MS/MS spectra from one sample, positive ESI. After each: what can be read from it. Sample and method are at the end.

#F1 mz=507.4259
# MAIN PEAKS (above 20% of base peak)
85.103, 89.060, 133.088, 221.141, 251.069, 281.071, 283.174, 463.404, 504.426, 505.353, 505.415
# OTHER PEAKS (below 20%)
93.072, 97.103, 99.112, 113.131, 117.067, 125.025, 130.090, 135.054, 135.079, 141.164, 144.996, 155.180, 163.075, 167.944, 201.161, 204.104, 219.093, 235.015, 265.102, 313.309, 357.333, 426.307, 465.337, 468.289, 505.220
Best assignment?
Best ion formula, uncertain: C28H59O7+. Much of the strong signal is not assigned to this ion. It comes off at 10.5 min.

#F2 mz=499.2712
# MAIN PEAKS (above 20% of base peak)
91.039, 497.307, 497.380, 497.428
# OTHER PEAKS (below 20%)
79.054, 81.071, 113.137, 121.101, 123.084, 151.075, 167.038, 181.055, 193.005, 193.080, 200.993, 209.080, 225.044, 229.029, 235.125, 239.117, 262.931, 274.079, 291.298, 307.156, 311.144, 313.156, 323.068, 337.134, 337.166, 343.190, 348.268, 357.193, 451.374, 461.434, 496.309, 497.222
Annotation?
Fragments with one fitting formula: 121.101 C9H13+, 91.039 C3H7O3+, 79.054 C6H7+. It comes off at 12.0 min.

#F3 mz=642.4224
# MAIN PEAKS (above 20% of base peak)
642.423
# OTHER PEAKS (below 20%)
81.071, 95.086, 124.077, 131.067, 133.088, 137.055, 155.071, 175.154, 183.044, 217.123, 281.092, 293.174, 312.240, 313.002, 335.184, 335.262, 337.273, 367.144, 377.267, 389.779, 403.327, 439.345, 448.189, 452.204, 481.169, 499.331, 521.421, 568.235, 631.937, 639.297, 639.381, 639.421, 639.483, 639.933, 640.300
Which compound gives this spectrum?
Fragments with one fitting formula: 155.071 C8H11O3+, 95.086 C7H11+. It comes off at 10.9 min.

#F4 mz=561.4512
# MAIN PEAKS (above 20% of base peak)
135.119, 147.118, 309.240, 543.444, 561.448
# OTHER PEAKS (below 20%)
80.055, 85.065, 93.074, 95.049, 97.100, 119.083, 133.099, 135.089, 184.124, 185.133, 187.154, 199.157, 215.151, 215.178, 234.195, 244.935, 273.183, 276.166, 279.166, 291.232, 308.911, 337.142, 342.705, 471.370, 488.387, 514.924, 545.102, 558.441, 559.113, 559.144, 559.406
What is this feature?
Fragments with one fitting formula: 95.049 C6H7O+, 85.065 C5H9O+. It comes off at 10.7 min.

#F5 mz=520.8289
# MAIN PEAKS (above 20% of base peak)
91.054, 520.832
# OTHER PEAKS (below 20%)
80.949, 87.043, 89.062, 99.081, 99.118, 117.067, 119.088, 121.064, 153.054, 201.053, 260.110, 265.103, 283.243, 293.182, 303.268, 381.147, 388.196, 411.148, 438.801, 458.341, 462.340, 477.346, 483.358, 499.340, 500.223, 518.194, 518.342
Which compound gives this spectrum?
Fragments with one fitting formula: 99.081 C6H11O+, 91.054 C7H7+. Often a marker: 91.054 (benzyl or tropylium); isomers are possible. It comes off at 9.1 min.

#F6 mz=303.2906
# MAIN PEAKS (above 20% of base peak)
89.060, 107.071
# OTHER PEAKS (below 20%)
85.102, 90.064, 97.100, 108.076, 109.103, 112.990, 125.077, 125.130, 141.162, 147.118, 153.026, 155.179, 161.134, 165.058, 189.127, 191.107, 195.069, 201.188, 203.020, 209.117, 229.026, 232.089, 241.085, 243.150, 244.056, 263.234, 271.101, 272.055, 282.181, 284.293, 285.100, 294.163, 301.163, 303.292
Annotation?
Best ion formula, uncertain: C18H39O3+. This scan alone may not settle the call. It comes off at 9.5 min.
Ranked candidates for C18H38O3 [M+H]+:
2-(2-tetradecoxyethoxy)ethanol, CCCCCCCCCCCCCCOCCOCCO: 10%
2-methoxy-3-tetradecoxypropan-1-ol, CCCCCCCCCCCCCCOCC(CO)OC: 5%
2-(2-tetradecan-4-yloxyethoxy)ethanol, CCCCCCCCCCC(CCC)OCCOCCO: 4%
2-(2-tetradecan-7-yloxyethoxy)ethanol, CCCCCCCC(CCCCCC)OCCOCCO: 3%
not listed: 78%
Peaks:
m/z 85.102 C6H13+
m/z 107.071 C4H11O3+
m/z 303.292 C18H39O3+ (precursor)

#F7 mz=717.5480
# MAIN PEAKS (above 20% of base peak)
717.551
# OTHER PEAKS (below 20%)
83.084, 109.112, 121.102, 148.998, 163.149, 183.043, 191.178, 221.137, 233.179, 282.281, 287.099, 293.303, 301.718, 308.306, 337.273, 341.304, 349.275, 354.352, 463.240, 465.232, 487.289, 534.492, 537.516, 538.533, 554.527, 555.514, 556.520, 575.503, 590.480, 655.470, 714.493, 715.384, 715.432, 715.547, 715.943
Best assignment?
Fragments with one fitting formula: 163.149 C12H19+, 121.102 C9H13+. It comes off at 11.7 min.

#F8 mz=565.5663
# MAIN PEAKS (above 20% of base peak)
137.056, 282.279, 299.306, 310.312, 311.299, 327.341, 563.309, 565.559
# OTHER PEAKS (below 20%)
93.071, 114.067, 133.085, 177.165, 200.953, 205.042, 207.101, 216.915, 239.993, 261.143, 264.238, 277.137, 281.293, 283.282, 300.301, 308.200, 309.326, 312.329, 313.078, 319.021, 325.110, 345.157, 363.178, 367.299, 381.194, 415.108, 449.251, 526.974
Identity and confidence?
Best ion formula, uncertain: C36H73N2O2+. It comes off at 13.5 min.

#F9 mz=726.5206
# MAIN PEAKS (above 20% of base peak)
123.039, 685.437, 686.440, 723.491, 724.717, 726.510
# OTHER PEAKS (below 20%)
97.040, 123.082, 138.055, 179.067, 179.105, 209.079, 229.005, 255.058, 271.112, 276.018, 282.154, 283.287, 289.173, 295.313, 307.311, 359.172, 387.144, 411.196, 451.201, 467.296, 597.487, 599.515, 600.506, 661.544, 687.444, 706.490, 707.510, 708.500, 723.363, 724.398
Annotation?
Fragments with one fitting formula: 138.055 C7H8NO2+, 97.040 C4H5N2O+. It comes off at 14.0 min.

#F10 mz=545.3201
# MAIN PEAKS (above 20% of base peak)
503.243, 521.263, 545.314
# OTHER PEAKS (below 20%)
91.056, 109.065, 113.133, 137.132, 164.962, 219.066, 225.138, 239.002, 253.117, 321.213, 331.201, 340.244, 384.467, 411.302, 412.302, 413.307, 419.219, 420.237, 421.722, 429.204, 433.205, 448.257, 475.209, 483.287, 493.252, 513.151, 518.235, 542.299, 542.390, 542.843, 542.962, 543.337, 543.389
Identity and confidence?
Fragments with one fitting formula: 113.133 C8H17+, 109.065 C7H9O+. It comes off at 9.1 min.

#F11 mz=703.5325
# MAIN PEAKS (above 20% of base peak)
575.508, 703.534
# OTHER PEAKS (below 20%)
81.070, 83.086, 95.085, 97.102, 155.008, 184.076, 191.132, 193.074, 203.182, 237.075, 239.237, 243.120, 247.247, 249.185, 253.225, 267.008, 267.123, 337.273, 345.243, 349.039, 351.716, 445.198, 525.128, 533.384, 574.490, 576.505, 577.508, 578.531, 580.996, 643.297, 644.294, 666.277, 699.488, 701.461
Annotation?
Fragments with one fitting formula: 83.086 C6H11+, 81.070 C6H9+. It comes off at 11.2 min.

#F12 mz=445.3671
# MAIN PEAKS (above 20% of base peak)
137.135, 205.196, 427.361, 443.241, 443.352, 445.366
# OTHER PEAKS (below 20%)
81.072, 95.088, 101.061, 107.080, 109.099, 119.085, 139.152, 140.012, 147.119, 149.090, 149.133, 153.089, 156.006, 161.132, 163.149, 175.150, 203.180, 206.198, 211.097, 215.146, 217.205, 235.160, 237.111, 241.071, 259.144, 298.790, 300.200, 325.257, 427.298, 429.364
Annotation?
Fragments with one fitting formula: 163.149 C12H19+, 161.132 C12H17+, 119.085 C9H11+. It comes off at 10.8 min.

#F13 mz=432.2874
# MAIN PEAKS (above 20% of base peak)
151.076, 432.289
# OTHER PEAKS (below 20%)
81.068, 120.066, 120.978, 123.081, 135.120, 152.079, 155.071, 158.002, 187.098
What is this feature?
C27H39NNaO2+; most likely C27H39NO2 as [M+Na]+. No structure assigned. This ion alone may not settle the call. It comes off at 9.0 min.
Peaks:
m/z 151.076 C9H11O2+
m/z 432.289 C27H39NNaO2+ (precursor)

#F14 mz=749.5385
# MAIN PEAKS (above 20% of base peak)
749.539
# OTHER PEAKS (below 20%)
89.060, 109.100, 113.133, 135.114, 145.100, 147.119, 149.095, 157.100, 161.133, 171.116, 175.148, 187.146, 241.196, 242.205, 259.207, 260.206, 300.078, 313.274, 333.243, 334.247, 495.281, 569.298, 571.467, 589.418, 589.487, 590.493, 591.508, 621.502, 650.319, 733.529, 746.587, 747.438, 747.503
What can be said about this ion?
Fragments with one fitting formula: 113.133 C8H17+, 89.060 C4H9O2+. It comes off at 10.3 min.

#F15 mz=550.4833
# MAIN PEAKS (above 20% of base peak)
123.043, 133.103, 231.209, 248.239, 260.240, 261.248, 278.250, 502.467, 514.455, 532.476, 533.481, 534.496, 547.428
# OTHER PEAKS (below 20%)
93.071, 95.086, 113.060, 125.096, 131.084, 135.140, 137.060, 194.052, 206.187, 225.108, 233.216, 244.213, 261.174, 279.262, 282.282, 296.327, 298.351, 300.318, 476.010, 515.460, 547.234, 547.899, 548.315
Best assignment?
Ion formula C34H64NO4+; adduct and structure open. It comes off at 12.0 min.

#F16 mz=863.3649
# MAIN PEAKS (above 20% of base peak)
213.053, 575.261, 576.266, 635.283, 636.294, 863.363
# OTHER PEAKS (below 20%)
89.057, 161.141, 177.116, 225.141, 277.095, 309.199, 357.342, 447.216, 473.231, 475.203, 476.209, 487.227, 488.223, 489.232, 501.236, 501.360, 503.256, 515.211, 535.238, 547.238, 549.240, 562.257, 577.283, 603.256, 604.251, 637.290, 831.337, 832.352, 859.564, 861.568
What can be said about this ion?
Best ion formula, uncertain: C46H56KN4O10+. It comes off at 10.2 min.
Peaks:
m/z 277.095 C12H18KN2O3+
m/z 309.199 C20H30K+
m/z 831.337 C45H52KN4O9+ loss of CH4O
m/z 863.363 C46H56KN4O10+ (precursor)

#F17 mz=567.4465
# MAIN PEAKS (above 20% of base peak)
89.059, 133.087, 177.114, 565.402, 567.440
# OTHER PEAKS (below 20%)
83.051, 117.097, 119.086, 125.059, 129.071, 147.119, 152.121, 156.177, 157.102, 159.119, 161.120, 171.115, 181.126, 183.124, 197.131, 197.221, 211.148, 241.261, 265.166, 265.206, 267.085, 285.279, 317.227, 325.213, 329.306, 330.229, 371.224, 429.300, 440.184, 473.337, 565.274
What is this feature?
Fragments with one fitting formula: 119.086 C9H11+. It comes off at 9.4 min.

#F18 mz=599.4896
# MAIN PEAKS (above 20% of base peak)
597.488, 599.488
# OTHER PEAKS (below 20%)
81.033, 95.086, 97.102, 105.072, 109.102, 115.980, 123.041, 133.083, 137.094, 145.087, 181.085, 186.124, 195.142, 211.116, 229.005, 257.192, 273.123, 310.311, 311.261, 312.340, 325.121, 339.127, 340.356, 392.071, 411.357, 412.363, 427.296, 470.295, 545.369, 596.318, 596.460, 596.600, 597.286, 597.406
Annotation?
Fragments with one fitting formula: 97.102 C7H13+, 95.086 C7H11+. It comes off at 12.6 min.

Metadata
Organism: Citrus sinensis
Acquired on: maXis 4G
Preparation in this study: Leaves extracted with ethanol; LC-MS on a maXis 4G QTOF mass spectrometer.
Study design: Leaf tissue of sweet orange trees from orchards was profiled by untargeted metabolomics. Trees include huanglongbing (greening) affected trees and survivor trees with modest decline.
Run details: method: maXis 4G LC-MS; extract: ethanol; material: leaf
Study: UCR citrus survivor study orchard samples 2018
